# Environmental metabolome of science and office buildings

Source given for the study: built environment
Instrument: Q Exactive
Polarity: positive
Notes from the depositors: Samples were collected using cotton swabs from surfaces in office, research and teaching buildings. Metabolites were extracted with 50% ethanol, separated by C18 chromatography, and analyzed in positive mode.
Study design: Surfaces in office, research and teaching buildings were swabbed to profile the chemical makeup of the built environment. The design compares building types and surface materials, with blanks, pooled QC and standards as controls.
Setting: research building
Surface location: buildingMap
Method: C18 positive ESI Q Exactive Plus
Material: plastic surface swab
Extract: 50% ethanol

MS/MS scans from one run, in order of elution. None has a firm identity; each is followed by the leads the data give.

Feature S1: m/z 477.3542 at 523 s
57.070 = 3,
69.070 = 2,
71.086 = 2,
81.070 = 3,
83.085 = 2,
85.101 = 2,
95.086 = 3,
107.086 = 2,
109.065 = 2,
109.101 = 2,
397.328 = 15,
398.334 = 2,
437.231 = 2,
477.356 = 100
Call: Best ion formula, uncertain: C27H50NaO5+. Another ion of the same compound would help confirm this.
Annotated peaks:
477.356: C27H50NaO5+ (precursor)
397.328: C22H46NaO4+
109.101: C8H13+
109.065: C7H9O+
107.086: C8H11+
95.086: C7H11+
85.101: C6H13+
83.085: C6H11+
81.070: C6H9+
71.086: C5H11+
69.070: C5H9+
57.070: C4H9+

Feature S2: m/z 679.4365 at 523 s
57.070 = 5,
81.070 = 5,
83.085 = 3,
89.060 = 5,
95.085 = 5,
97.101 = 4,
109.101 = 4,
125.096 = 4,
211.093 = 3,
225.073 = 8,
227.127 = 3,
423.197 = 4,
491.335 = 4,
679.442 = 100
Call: Best ion formula, uncertain: C36H64NaO10+.
Annotated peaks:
679.442: C36H64NaO10+ (precursor)
423.197: C20H32NaO8+
227.127: C12H19O4+
225.073: C9H14NaO5+
211.093: C9H16NaO4+
109.101: C8H13+
97.101: C7H13+
95.085: C7H11+
83.085: C6H11+
81.070: C6H9+
57.070: C4H9+

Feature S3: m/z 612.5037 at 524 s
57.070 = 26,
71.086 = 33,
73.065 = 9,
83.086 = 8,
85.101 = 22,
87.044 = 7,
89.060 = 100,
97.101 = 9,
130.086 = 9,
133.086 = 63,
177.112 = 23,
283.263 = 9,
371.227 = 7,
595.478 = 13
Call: Tentatively CCCCCCCCCCCCCCCCOCCOCCOCCOCCOCCOCCOCCOCCO or a related isomer (C32H66O9, [M+NH4]+). Class: Organooxygen compounds.
Annotated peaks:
595.478: C32H67O9+
371.227: C16H35O9+
283.263: C18H35O2+
97.101: C7H13+
87.044: C4H7O2+
85.101: C6H13+
83.086: C6H11+
73.065: C4H9O+
71.086: C5H11+
57.070: C4H9+
Chance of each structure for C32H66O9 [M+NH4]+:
CCCCCCCCCCCCCCCCOCCOCCOCCOCCOCCOCCOCCOCCO, p=68%
not listed, p=32%

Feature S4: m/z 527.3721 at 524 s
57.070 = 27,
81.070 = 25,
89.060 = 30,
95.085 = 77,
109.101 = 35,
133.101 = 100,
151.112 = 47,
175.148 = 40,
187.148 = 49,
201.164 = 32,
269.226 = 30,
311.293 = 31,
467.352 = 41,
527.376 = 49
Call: Composition C33H51O5+; not identified further. Class: Prenol lipids. A better scan would help confirm this.
Annotated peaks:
527.376: C33H51O5+ (precursor)
467.352: C31H47O3+
311.293: C20H39O2+
269.226: C20H29+
201.164: C15H21+
187.148: C14H19+
175.148: C13H19+
151.112: C10H15O+
133.101: C10H13+
109.101: C8H13+
95.085: C7H11+
81.070: C6H9+
57.070: C4H9+

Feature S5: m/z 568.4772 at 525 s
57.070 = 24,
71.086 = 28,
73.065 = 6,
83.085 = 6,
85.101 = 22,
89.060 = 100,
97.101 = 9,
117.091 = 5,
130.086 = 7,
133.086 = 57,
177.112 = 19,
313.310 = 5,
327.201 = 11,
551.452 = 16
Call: Tentatively CCCCCCCCCCCCCCCCOCCOCCOCCOCCOCCOCCOCCO or a related isomer (C30H62O8, [M+NH4]+). Class: Organooxygen compounds.
Annotated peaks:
551.452: C30H63O8+
327.201: C14H31O8+
117.091: C6H13O2+
97.101: C7H13+
85.101: C6H13+
83.085: C6H11+
73.065: C4H9O+
71.086: C5H11+
57.070: C4H9+
Chance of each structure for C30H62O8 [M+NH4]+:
CCCCCCCCCCCCCCCCOCCOCCOCCOCCOCCOCCOCCO, p=65%
not listed, p=35%

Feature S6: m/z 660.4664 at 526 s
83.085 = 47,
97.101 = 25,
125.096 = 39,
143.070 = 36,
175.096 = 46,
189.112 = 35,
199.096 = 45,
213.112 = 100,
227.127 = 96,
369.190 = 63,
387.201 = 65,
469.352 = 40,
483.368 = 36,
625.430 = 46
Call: Best ion formula, uncertain: C35H66NO10+.
Annotated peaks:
625.430: C35H61O9+
483.368: C28H51O6+
469.352: C27H49O6+
387.201: C19H31O8+
227.127: C12H19O4+
213.112: C11H17O4+
199.096: C10H15O4+
189.112: C9H17O4+
175.096: C8H15O4+
143.070: C7H11O3+
97.101: C7H13+
83.085: C6H11+

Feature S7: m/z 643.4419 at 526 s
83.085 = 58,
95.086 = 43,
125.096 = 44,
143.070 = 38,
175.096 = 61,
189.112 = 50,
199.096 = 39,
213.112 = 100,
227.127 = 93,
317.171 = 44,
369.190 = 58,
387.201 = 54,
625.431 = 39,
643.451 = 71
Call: Mass differences fit H2O to 625.431. Ranked ion formulas (unconfirmed): C35H63O10+ (score 0.77, explains 95%); C36H59N4O6+ (score 0.23, explains 95%). The first would be C35H62O10 as [M+H]+. Assuming C35H63O10+: peaks explained: 625.431 C35H61O9+, 387.201 C19H31O8+, 369.190 C19H29O7+, 227.127 C12H19O4+, 213.112 C11H17O4+, 199.096 C10H15O4+, 189.112 C9H17O4+, 175.096 C8H15O4+, 143.070 C7H11O3+, 95.086 C7H11+, 83.085 C6H11+. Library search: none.

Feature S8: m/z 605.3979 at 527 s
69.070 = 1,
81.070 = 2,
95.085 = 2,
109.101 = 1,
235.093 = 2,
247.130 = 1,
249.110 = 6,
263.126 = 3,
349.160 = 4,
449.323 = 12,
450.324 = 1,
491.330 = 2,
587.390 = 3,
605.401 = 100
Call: Fragments with one fitting formula: 109.101 C8H13+, 95.085 C7H11+, 81.070 C6H9+, 69.070 C5H9+. No formula scored well. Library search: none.
